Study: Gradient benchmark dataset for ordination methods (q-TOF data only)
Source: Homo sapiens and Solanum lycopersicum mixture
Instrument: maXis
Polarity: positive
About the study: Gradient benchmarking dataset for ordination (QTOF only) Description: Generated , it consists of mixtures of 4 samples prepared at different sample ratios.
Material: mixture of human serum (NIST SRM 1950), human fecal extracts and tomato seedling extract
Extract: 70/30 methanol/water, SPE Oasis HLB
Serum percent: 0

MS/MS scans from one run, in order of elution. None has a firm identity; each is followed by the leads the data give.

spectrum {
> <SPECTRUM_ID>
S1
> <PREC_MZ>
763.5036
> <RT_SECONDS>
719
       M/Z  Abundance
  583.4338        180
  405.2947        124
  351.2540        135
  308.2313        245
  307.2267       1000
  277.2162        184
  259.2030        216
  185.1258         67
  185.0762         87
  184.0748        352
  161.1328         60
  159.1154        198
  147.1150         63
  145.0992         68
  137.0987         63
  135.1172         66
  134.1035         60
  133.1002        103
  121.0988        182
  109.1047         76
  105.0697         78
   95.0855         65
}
Mass differences fit C6H12O6 to 583.4338. Low-mass fragments fit 161.1328 C12H17+, 135.1172 C10H15+, 133.1002 C10H13+, 105.0697 C8H9+, 95.0855 C7H11+. No confident formula. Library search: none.

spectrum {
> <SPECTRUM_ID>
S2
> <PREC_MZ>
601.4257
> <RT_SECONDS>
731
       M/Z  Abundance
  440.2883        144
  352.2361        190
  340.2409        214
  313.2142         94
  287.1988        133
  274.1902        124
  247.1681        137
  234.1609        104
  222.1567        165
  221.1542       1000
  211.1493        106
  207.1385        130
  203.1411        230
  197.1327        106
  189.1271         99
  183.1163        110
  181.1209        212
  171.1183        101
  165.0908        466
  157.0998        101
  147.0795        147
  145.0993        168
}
Ion formula probably C40H57O4+.
Peaks: 147.0795 C10H11O+ | 157.0998 C12H13+ | 165.0908 C10H13O2+ | 181.1209 C11H17O2+ | 183.1163 C14H15+ | 189.1271 C13H17O+ | 197.1327 C15H17+ | 203.1411 C14H19O+ | 207.1385 C13H19O2+ | 221.1542 C14H21O2+ | 234.1609 C15H22O2+• | 247.1681 C16H23O2+ | 274.1902 C18H26O2+• | 287.1988 C19H27O2+ | 313.2142 C21H29O2+ | 440.2883 C28H40O4+•

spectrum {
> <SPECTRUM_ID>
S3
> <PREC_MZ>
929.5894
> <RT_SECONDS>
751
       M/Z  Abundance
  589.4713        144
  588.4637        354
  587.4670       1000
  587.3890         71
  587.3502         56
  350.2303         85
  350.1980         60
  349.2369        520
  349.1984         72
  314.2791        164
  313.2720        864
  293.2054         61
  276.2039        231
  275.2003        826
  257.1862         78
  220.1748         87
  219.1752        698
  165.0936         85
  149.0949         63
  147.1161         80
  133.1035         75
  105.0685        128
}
Low-mass fragments fit 147.1161 C11H15+. No confident formula. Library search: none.

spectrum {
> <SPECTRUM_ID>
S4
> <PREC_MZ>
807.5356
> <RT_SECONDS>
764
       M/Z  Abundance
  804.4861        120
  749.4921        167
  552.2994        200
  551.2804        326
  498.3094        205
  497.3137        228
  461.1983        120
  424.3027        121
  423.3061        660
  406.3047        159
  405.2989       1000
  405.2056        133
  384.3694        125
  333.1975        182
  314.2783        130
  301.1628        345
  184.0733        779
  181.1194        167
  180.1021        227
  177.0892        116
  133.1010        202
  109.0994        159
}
Low-mass fragments fit 133.1010 C10H13+. No confident formula. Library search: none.

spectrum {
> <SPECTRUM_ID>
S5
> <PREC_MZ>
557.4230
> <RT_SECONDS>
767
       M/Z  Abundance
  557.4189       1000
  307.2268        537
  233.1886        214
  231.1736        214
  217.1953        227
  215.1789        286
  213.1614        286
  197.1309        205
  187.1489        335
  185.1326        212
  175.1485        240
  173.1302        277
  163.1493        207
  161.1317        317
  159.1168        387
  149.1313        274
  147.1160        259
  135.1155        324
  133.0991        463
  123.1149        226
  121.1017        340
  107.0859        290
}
Ion formula probably C35H57O5+.
Peaks: 107.0859 C8H11+ | 121.1017 C9H13+ | 135.1155 C10H15+ | 147.1160 C11H15+ | 149.1313 C11H17+ | 159.1168 C12H15+ | 161.1317 C12H17+ | 175.1485 C13H19+ | 185.1326 C14H17+ | 197.1309 C15H17+ | 215.1789 C16H23+ | 217.1953 C16H25+ | 231.1736 C16H23O+ | 233.1886 C16H25O+ | 307.2268 C19H31O3+ | 557.4189 precursor

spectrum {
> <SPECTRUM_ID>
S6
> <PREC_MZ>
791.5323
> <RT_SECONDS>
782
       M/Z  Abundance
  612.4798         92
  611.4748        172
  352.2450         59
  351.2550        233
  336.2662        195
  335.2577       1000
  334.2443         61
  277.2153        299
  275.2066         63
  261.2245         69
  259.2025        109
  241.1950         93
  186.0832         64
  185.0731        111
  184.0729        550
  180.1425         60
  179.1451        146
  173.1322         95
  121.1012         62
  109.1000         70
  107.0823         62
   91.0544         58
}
Low-mass fragments fit 173.1322 C13H17+, 121.1012 C9H13+, 109.1000 C8H13+, 91.0544 C7H7+. No confident formula. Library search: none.

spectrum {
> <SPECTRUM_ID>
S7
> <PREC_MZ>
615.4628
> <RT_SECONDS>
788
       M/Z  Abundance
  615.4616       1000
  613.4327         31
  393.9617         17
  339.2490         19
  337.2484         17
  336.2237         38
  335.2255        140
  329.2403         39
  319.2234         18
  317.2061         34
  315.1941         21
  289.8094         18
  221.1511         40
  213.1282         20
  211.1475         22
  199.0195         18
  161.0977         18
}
Ion formula probably C36H64NaO6+. A better scan would help confirm this.

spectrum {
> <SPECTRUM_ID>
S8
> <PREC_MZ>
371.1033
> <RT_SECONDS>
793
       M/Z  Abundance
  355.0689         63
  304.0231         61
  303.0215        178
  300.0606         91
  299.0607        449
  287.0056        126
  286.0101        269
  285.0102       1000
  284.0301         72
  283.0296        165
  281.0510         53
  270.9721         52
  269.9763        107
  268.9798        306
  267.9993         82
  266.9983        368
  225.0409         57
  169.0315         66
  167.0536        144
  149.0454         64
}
Likely siloxane background ion.

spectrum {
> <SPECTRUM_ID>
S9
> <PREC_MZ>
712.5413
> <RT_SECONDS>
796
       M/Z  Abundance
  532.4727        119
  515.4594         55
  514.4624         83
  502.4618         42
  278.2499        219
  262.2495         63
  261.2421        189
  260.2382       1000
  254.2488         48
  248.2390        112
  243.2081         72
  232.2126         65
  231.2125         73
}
The ion is C40H74NO9+. A better scan would help confirm this.

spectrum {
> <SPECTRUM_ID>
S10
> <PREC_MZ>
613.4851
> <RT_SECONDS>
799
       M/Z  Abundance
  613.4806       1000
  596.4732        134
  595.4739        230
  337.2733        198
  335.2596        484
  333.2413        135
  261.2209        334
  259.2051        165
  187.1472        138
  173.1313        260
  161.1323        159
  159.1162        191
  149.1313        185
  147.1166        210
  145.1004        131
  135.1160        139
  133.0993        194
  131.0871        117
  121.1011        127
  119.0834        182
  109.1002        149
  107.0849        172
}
The ion is C39H65O5+. Likely class: Glycerolipids.
Peaks: 107.0849 C8H11+ | 109.1002 C8H13+ | 121.1011 C9H13+ | 135.1160 C10H15+ | 145.1004 C11H13+ | 147.1166 C11H15+ | 149.1313 C11H17+ | 159.1162 C12H15+ | 161.1323 C12H17+ | 173.1313 C13H17+ | 187.1472 C14H19+ | 259.2051 C18H27O+ | 261.2209 C18H29O+ | 333.2413 C21H33O3+ | 337.2733 C21H37O3+ | 595.4739 C39H63O4+ (H2O lost) | 613.4806 precursor

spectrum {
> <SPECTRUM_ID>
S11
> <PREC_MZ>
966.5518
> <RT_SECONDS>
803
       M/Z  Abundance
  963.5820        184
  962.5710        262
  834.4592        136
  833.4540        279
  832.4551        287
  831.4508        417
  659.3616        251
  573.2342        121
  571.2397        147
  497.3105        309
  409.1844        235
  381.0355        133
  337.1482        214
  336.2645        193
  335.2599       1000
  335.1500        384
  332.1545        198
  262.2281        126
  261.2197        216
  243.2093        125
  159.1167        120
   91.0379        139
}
Low-mass fragments fit 159.1167 C12H15+, 91.0379 C3H7O3+. No confident formula. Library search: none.

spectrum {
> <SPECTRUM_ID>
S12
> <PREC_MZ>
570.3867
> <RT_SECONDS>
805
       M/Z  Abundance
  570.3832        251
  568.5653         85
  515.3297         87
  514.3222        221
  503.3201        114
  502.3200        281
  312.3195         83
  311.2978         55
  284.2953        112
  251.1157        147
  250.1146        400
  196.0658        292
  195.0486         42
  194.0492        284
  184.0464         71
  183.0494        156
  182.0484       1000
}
Mass differences fit C4H8 to 514.3222, C5H8 to 502.3200. No confident formula. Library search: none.

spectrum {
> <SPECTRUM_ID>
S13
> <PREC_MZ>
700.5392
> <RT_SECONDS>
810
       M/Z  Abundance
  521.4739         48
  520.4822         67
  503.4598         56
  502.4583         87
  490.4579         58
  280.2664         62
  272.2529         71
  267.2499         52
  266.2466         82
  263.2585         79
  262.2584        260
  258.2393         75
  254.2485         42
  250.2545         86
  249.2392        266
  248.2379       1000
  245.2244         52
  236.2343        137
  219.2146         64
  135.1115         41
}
Likely the lipid HexCer 33:2;O3 (C39H73NO9, [M+H]+). A better scan would help confirm this.
Peaks: 245.2244 C18H29+ | 248.2379 C17H30N+ | 254.2485 C16H32NO+ | 266.2466 C17H32NO+ | 490.4579 C32H60NO2+ | 502.4583 C33H60NO2+ | 503.4598 C37H59+

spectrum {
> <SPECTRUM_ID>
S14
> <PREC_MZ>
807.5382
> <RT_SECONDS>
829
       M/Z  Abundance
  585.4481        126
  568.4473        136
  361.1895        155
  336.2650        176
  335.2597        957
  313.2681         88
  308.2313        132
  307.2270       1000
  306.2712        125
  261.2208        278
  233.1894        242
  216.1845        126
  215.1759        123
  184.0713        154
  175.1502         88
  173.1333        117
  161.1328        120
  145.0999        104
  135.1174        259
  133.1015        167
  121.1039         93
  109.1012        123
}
Low-mass fragments fit 161.1328 C12H17+, 145.0999 C11H13+, 135.1174 C10H15+, 133.1015 C10H13+, 109.1012 C8H13+. No confident formula. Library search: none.

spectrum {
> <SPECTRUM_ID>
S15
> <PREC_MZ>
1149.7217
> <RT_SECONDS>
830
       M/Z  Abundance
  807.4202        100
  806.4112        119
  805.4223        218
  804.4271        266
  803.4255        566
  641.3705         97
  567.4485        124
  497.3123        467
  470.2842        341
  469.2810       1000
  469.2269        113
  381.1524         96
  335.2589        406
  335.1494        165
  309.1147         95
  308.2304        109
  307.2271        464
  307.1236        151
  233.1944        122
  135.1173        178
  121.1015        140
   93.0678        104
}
Low-mass fragments fit 135.1173 C10H15+, 121.1015 C9H13+. No confident formula. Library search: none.

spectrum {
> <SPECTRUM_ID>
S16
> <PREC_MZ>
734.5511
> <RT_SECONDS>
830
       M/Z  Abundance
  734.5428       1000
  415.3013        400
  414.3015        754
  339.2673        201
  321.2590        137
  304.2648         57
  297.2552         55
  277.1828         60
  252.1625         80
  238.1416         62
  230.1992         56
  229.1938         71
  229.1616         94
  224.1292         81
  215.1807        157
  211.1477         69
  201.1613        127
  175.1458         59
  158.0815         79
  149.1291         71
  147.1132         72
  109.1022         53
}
Low-mass fragments fit 158.0815 C7H12NO3+. No confident formula. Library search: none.

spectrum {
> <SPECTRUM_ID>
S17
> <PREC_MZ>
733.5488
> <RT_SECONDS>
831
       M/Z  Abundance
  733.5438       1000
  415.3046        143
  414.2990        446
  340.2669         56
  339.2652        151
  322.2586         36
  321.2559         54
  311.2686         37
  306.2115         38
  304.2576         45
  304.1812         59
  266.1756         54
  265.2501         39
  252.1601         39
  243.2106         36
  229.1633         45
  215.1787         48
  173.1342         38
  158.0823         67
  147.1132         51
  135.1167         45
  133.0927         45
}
Low-mass fragments fit 135.1167 C10H15+. No confident formula. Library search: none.

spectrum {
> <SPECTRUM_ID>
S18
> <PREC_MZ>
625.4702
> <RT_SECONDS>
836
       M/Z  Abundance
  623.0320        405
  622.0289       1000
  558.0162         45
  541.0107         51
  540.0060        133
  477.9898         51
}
Ion formula probably C36H65O8+. This ion alone may not settle the call. Some main peaks are unassigned, so the spectrum may be mixed.

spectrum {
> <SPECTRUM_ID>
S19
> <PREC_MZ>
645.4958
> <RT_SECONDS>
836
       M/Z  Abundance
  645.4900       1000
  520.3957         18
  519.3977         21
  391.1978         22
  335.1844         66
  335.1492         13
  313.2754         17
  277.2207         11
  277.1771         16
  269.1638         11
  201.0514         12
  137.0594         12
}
Tentative formulas, best first: C35H70N2O6P+ 0.13. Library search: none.

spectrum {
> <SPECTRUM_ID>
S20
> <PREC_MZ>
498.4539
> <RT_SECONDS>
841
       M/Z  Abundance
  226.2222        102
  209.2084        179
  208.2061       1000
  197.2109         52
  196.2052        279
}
Tentative formulas, best first: C30H60NO4+ 0.77. If right, neutral C30H59NO4, [M+H]+. Assuming C30H60NO4+: fragment formulas: 208.2061 C14H26N+, 196.2052 C13H26N+. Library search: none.

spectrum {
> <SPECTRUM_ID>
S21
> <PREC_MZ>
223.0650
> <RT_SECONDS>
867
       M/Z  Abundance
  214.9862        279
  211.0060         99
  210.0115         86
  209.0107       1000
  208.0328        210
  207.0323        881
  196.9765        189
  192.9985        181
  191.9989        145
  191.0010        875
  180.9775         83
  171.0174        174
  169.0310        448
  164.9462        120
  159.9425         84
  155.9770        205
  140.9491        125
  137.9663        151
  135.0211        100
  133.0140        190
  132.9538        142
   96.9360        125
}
Likely metal adduct ion.

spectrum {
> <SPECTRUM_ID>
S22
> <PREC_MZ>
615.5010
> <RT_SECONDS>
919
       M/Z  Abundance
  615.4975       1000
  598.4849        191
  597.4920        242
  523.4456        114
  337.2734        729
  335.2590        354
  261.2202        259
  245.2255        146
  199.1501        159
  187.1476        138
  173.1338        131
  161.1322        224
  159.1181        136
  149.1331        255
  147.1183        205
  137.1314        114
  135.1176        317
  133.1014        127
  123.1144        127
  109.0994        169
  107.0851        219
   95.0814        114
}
The ion is C39H67O5+. A better scan would help confirm this.
